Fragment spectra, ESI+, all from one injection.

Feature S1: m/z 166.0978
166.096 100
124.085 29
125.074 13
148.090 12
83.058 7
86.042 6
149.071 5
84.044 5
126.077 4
Tentative composition C8H12N3O+. The call may need more than this one scan. RT = 792 s

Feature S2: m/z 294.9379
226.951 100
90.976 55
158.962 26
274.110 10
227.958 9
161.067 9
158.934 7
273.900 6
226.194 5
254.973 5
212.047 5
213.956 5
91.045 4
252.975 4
Reads as inorganic or metal-containing ion. Estimated probability 0.80. RT = 784 s

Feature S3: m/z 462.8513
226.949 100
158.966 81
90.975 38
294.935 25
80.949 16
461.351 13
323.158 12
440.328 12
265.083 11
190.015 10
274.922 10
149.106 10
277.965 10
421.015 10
Reads as inorganic or metal-containing ion. A better scan would help confirm this. Estimated probability 0.72. RT = 789 s

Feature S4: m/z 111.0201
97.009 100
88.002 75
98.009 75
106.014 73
Tentative composition C2H8O3P+. A better scan would help confirm this. RT = 796 s

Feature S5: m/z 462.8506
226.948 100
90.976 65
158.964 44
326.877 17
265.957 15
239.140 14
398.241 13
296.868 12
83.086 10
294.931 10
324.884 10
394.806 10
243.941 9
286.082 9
Reads as inorganic or metal-containing ion. A better scan would help confirm this. Estimated probability 0.53. RT = 787 s

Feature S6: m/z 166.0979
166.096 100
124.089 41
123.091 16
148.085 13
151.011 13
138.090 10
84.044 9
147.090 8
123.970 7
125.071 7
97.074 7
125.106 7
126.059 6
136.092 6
Tentative composition C8H12N3O+. A better scan would help confirm this. RT = 794 s

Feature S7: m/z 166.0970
166.096 100 precursor
124.086 64 C6H10N3+ (C2H2O lost)
139.984 14
125.080 12
80.046 11
82.947 10
108.081 10 C7H10N+ (CH2N2O lost)
123.078 10 C6H9N3+•
123.097 10
148.082 10
149.071 10 C8H9N2O+ (NH3 lost)
136.095 9
97.074 8
121.975 7
Tentative composition C8H12N3O+. Estimated probability 0.70. RT = 785 s.
Possible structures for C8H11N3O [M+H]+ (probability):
- CC(=O)Nc1cc(C)cc(N)n1 (in silico), p=0.08
- CC(=O)Nc1nc(N)ccc1C (in silico), p=0.03
- not listed, p=0.89

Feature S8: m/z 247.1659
124.085 100 C6H10N3+
247.168 25 precursor
136.086 10 C7H10N3+
88.072 8
204.993 8
139.076 6
126.054 5
207.975 5
181.973 5
188.044 5
222.982 5
148.082 4
80.947 4
106.088 4
Tentative composition C12H19N6+. A better scan would help confirm this. Estimated probability 0.90. RT = 789 s

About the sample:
Acquired on: maXis
This injection: run type: pooled QC
Data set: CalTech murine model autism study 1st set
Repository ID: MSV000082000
